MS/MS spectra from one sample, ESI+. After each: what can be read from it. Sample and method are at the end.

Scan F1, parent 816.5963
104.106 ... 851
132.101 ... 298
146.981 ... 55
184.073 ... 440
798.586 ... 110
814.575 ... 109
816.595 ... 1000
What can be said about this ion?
Precursor loses H2O to 798.586. Small ions: 104.106 C5H14NO+. Commonly read as 104.106 (choline), though other structures fit. Formula: undetermined. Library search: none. Eluted at 20.2 min.

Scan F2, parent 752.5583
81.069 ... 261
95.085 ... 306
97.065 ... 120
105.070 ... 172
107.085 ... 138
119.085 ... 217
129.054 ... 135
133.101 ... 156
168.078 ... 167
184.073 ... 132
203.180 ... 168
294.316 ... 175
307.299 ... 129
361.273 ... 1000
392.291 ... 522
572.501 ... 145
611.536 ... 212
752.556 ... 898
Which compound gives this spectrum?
Ion formula probably C43H79NO7P+. Class: Glycerophospholipids. Eluted at 20.1 min.

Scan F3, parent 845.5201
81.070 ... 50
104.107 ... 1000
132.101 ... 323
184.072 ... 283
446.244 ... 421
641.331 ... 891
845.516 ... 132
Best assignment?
Small ions: 104.107 C5H14NO+, 81.070 C6H9+. Commonly read as 104.107 (choline), though other structures fit. Formula: undetermined. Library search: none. Eluted at 20.3 min.

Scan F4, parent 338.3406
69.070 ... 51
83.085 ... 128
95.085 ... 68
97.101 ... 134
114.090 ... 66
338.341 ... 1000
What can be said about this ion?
Assigned ions: 97.101 C7H13+, 95.085 C7H11+, 83.085 C6H11+. Likely formula C22H43NO ([M+H]+, ion C22H44NO+). Eluted at 19.7 min.

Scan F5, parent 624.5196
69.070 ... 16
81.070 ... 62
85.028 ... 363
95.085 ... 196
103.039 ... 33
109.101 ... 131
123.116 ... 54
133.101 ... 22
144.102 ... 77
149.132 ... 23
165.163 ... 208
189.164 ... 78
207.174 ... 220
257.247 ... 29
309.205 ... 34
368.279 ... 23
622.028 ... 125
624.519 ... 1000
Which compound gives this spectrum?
Small ions: 165.163 C12H21+, 149.132 C11H17+, 123.116 C9H15+, 109.101 C8H13+, 103.039 C4H7O3+, 95.085 C7H11+, 85.028 C4H5O2+, 81.070 C6H9+. Candidate ion formulas, none certain: C37H70NO6+, score 0.61. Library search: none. Eluted at 20.4 min.

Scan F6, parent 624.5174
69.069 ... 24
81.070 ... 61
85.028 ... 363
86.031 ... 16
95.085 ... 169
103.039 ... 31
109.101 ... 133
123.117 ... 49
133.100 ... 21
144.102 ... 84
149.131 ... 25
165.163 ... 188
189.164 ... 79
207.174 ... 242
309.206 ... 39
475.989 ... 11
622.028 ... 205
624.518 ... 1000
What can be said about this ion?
Small ions: 165.163 C12H21+, 123.117 C9H15+, 109.101 C8H13+, 103.039 C4H7O3+, 95.085 C7H11+, 85.028 C4H5O2+, 81.070 C6H9+, 69.069 C5H9+. Formula: undetermined. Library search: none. Eluted at 20.4 min.

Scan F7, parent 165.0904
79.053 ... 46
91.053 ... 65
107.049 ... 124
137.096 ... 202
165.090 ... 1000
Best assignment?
Precursor loses CO to 137.096. Likely formula C10H12O2 ([M+H]+, ion C10H13O2+). Eluted at 20.2 min.

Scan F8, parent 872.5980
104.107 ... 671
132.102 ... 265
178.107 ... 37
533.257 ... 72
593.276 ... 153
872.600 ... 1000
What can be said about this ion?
Ion formula probably C54H82NO8+. Eluted at 20.4 min.

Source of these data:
Organism: Orbicella faveolata
Mass spectrometer: impact II
Preparation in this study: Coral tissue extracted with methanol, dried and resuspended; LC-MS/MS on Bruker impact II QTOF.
Material: coral tissue extract
Treatment: amoxicillin
Time: Fall
Setting: Looe
Title: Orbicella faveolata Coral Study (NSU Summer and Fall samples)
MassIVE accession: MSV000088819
